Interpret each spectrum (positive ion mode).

spec = Spectrum(title="S1", precursor_mz=403.1970, peakList=[(84.079,10,"C5H10N+"),(86.096,29,"C5H12N+"),(102.052,7),(110.069,8),(120.078,6),(125.069,48,"C6H9N2O+"),(129.102,12),(130.065,18,"C9H8N+"),(132.079,24,"C9H10N+"),(144.080,8,"C10H10N+"),(145.097,6,"C6H13N2O2+"),(155.082,6,"C7H11N2O2+"),(159.091,100,"C10H11N2+"),(170.059,14,"C11H8NO+"),(229.118,5,"C10H17N2O4+"),(229.155,8,"C11H21N2O3+"),(256.145,85),(257.146,13),(284.139,80,"C16H18N3O2+"),(285.140,16),(288.142,7),(289.117,20,"C15H17N2O4+"),(306.144,55,"C15H20N3O4+ loss of C5H7NO"),(307.152,8),(385.185,18,"C20H25N4O4+ loss of H2O"),(386.191,6),(401.239,9),(403.197,57,"C20H27N4O5+ (precursor)")])
Assignment: [M+H]+ of C20H26N4O5; a weak lead is CC(O)C(NC(=O)C(Cc1c[nH]c2ccccc12)NC(=O)C1CCCN1)C(=O)O or something close to it. Likely class: Carboxylic acids and derivatives. Confidence 0.64. It comes off at 1.6 min.
Chance of each structure for C20H26N4O5 [M+H]+: CC(O)C(NC(=O)C(Cc1c[nH]c2ccccc12)NC(=O)C1CCCN1)C(=O)O, p=64% | not listed, p=36%

spec = Spectrum(title="S2", precursor_mz=399.2334, peakList=[(84.042,3),(84.079,3),(86.096,7,"C5H12N+"),(110.070,3,"C5H8N3+"),(112.084,4),(115.086,3,"C5H11N2O+"),(116.070,3,"C5H10NO2+"),(125.071,2,"C6H9N2O+"),(127.086,2,"C6H11N2O+"),(129.067,2),(129.102,4),(132.080,2,"C9H10N+"),(136.074,2),(159.089,5),(181.095,7),(209.092,7,"C10H13N2O3+"),(240.144,2,"C10H18N5O2+"),(251.114,2),(256.143,6,"C15H18N3O+"),(268.140,3,"C11H18N5O3+"),(269.122,2,"C11H17N4O4+"),(271.174,2,"C12H23N4O3+"),(284.140,6,"C16H18N3O2+"),(286.150,22,"C11H20N5O4+"),(287.155,3),(289.115,2),(306.142,2,"C15H20N3O4+ loss of C2H11N3O"),(399.234,100,"C17H31N6O5+ (precursor)")])
Assignment: Likely formula C17H30N6O5 ([M+H]+, ion C17H31N6O5+). Confidence 0.78. It comes off at 1.6 min.

spec = Spectrum(title="S3", precursor_mz=328.2216, peakList=[(84.043,4),(84.080,4),(86.096,59,"C5H12N+"),(110.070,5,"C5H8N3+"),(116.070,89,"C5H10NO2+"),(117.073,5),(120.079,5),(129.102,11),(169.076,7,"C11H9N2+"),(185.164,100,"C10H21N2O+"),(186.169,8),(213.159,32,"C11H21N2O2+"),(214.162,5),(229.149,9)])
Assignment: [M+H]+ of C16H29N3O4; a weak lead is Leu-Val-Pro, CC(C)CC(N)C(=O)NC(C(=O)N1CCCC1C(=O)O)C(C)C or something close to it. Likely class: Carboxylic acids and derivatives. Confidence 0.52. It comes off at 1.6 min.
Chance of each structure for C16H29N3O4 [M+H]+: Ile-Val-Pro, CCC(C)C(N)C(=O)NC(C(=O)N1CCCC1C(=O)O)C(C)C, p=10% | Val-Ile-Pro, CCC(C)C(NC(=O)C(N)C(C)C)C(=O)N1CCCC1C(=O)O, p=8% | Leu-Val-Pro, CC(C)CC(N)C(=O)NC(C(=O)N1CCCC1C(=O)O)C(C)C, p=6% | Val-Leu-Pro, CC(C)CC(NC(=O)C(N)C(C)C)C(=O)N1CCCC1C(=O)O, p=4% | not listed, p=72%

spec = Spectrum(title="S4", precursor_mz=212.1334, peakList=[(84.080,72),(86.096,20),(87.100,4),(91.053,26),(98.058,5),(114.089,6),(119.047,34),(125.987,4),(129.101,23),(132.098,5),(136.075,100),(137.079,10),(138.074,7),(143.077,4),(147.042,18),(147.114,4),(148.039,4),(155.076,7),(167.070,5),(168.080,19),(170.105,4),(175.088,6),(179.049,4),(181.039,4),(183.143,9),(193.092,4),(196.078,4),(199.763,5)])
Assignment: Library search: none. Formula: undetermined. It comes off at 1.6 min.

spec = Spectrum(title="S5", precursor_mz=245.1852, peakList=[(84.047,4),(84.080,27,"C5H10N+"),(85.028,3),(86.096,100,"C5H12N+"),(87.100,11),(101.106,5,"C5H13N2+"),(102.052,3),(110.071,40),(120.079,12),(129.103,15),(130.051,5),(132.095,6),(139.072,5),(156.124,7),(159.087,5),(169.137,3),(172.111,4),(176.121,6),(191.018,4),(193.119,4),(199.105,4),(203.078,5),(209.128,6),(218.138,3),(226.155,5),(228.150,4),(232.135,7),(245.185,7,"C12H25N2O3+ (precursor)")])
Assignment: Likely formula C12H24N2O3 ([M+H]+, ion C12H25N2O3+). Likely class: Carboxylic acids and derivatives. Confidence 0.82. It comes off at 1.6 min.

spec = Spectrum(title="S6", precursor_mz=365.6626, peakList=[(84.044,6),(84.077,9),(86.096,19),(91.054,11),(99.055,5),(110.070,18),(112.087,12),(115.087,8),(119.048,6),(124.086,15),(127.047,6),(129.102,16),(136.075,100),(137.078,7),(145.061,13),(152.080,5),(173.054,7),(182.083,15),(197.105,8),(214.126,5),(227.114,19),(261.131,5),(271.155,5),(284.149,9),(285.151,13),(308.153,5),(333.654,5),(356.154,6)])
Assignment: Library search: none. Formula: undetermined. Small ions: 115.087 C5H11N2O+, 91.054 C7H7+, 86.096 C5H12N+, 84.044 C4H6NO+. Often a marker: 86.096 (leucine or isoleucine immonium); isomers are possible. It comes off at 1.6 min.

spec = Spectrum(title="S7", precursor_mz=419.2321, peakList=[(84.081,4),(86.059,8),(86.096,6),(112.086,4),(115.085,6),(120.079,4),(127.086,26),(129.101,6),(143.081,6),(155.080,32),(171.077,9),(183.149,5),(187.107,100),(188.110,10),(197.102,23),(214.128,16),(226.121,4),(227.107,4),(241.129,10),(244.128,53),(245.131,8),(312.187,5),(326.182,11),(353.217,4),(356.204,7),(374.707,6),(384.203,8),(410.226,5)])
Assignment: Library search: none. Formula: undetermined. Small ions: 115.085 C5H11N2O+, 86.096 C5H12N+, 86.059 C4H8NO+. It comes off at 1.6 min.

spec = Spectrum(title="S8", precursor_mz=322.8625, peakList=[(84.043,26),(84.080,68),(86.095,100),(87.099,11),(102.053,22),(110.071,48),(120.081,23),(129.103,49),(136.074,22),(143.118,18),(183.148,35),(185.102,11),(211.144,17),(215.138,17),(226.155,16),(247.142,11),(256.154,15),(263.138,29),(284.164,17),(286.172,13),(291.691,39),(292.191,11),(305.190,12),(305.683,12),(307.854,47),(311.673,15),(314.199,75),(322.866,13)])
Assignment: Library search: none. Formula: undetermined. Small ions: 102.053 C4H8NO2+, 86.095 C5H12N+, 84.080 C5H10N+. Often a marker: 86.095 (leucine or isoleucine immonium), 84.080 (lysine or pipecolate immonium); isomers are possible. It comes off at 1.6 min.

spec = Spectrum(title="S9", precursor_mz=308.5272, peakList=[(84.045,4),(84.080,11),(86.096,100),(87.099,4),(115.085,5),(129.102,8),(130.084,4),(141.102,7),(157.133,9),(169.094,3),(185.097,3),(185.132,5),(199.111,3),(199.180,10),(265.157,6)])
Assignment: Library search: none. Formula: undetermined. Small ions: 86.096 C5H12N+, 84.080 C5H10N+. Often a marker: 86.096 (leucine or isoleucine immonium); isomers are possible. It comes off at 1.6 min.

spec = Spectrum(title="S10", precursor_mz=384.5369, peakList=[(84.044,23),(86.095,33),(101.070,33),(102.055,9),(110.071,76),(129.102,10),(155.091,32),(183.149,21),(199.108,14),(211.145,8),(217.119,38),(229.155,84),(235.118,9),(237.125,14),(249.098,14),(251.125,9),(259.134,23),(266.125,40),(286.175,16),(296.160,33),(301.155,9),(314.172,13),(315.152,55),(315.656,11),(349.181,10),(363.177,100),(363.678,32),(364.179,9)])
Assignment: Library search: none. Formula: undetermined. Small ions: 102.055 C4H8NO2+, 101.070 C4H9N2O+, 86.095 C5H12N+, 84.044 C4H6NO+. Often a marker: 86.095 (leucine or isoleucine immonium), 84.044 (glutamate or glutamine fragment); isomers are possible. It comes off at 1.7 min.

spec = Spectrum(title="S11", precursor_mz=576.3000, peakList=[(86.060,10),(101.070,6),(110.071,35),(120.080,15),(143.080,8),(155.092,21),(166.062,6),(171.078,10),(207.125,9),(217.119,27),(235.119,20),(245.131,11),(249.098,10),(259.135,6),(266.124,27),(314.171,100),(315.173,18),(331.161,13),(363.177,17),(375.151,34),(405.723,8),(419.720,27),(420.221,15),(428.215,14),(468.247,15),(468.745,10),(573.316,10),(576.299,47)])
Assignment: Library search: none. Formula: undetermined. Small ions: 101.070 C4H9N2O+, 86.060 C4H8NO+. It comes off at 1.7 min.

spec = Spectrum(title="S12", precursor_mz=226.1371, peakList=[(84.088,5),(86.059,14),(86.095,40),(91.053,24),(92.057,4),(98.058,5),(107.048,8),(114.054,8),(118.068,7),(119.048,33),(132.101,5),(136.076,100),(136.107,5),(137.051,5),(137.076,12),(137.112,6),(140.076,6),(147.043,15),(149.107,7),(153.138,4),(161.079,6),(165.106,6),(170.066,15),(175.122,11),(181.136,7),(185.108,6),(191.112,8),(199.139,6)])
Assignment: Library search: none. Formula: undetermined. Small ions: 86.095 C5H12N+. Often a marker: 86.095 (leucine or isoleucine immonium); isomers are possible. It comes off at 1.7 min.

spec = Spectrum(title="S13", precursor_mz=227.1385, peakList=[(84.047,3),(84.079,5),(86.059,8,"C4H8NO+"),(86.096,24,"C5H12N+"),(91.052,11),(98.059,4,"C5H8NO+"),(113.070,6,"C5H9N2O+"),(119.049,9,"C8H7O+"),(120.082,6),(122.083,5,"C7H10N2+•"),(129.099,5),(136.075,31,"C8H10NO+ loss of C3H9NO2"),(136.113,6),(137.075,4),(137.107,16,"C8H13N2+ loss of C3H6O3"),(138.082,5),(138.115,3),(149.106,4,"C9H13N2+ loss of C2H6O3"),(153.136,3),(161.107,5,"C10H13N2+ loss of CH6O3"),(163.121,4,"C10H15N2+ loss of CH2O2 + H2O"),(170.069,4,"C7H10N2O3+•"),(175.117,5),(181.133,12,"C10H17N2O+ loss of CH2O2"),(191.115,12),(199.144,7,"C10H19N2O2+ loss of CO"),(209.132,6),(227.139,100,"C11H19N2O3+ (precursor)")])
Assignment: Best ion formula, uncertain: C11H19N2O3+. Confidence 0.80. It comes off at 1.7 min.

spec = Spectrum(title="S14", precursor_mz=497.2710, peakList=[(86.096,4,"C5H12N+"),(120.081,3),(127.085,15,"C6H11N2O+"),(133.059,4),(155.082,15,"C7H11N2O2+"),(213.088,4,"C10H9N6+"),(230.113,100,"C9H16N3O4+"),(231.117,12),(240.169,4),(268.167,5),(497.269,8,"C22H37N6O7+ (precursor)")])
Assignment: [M+H]+ of C22H36N6O7; a weak lead is CCC(C)C(NC(=O)C1CCCN1C(=O)CN)C(=O)N1CCCC1C(=O)NC(CC(N)=O)C(=O)O or something close to it. Likely class: Polypeptides. Confidence 0.52. It comes off at 1.8 min.
Chance of each structure for C22H36N6O7 [M+H]+: CCC(C)C(NC(=O)C1CCCN1C(=O)CN)C(=O)N1CCCC1C(=O)NC(CC(N)=O)C(=O)O, p=30% | CC(C)CC(NC(=O)C1CCCN1C(=O)CN)C(=O)N1CCCC1C(=O)NC(CC(N)=O)C(=O)O (in silico), p=10% | not listed, p=60%

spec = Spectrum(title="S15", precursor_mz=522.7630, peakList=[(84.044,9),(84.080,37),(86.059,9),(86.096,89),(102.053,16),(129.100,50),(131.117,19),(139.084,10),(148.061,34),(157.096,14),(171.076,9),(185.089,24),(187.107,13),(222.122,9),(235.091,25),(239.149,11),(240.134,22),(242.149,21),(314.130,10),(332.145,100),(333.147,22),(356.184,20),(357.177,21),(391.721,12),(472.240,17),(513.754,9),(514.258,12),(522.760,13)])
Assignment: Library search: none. Formula: undetermined. Small ions: 102.053 C4H8NO2+, 86.096 C5H12N+, 86.059 C4H8NO+, 84.080 C5H10N+, 84.044 C4H6NO+. Often a marker: 86.096 (leucine or isoleucine immonium), 84.080 (lysine or pipecolate immonium); isomers are possible. It comes off at 1.8 min.

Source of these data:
Source given for the study: Homo sapiens
Instrument: maXis
Sample: setting: aerobic; extract: SPE, 100% methanol elution; medium: reinforced clostridial medium; method: C18 reverse phase, positive ESI, maXis Impact HD; material: culture supernatant
Dataset: HMP cultures full set
MassIVE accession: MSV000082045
